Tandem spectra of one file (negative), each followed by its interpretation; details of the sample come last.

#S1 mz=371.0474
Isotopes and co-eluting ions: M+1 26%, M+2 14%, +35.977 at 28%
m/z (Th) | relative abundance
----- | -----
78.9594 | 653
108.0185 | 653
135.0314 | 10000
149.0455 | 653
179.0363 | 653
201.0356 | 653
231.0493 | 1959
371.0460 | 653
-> Candidate ion formulas, none certain: C15H16ClN2O5S-, score 0.11. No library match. RT = 3.6 min

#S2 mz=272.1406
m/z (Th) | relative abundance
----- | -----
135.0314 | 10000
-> Candidate ion formulas, none certain: C15H18N3O2-, score 0.65. If right, neutral C15H19N3O2, [M-H]-. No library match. RT = 3.6 min

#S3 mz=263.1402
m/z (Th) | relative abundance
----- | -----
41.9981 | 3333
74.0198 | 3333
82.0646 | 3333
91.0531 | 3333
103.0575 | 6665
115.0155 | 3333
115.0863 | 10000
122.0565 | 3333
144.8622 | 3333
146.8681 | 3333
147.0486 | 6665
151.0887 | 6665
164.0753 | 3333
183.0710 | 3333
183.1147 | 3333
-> [M-H]- of C14H20N2O3; probably Valylphenylalanine, CC(C)C(N)C(=O)NC(Cc1ccccc1)C(=O)O or a near isomer. Some main peaks are unassigned, so the spectrum may be mixed. RT = 3.6 min

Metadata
Species: Homo sapiens
Acquired on: ABI Sciex 6600 TripleTOF
Sample: material: Cultured cells; genotype: wild type; strain: PLC/PRF/5 (PLC) hepatocellular carcinoma cell line; chromatography: HILIC; ACQUITY UPLC BEH Amide (100 x 2.1mm,1.7um)
Data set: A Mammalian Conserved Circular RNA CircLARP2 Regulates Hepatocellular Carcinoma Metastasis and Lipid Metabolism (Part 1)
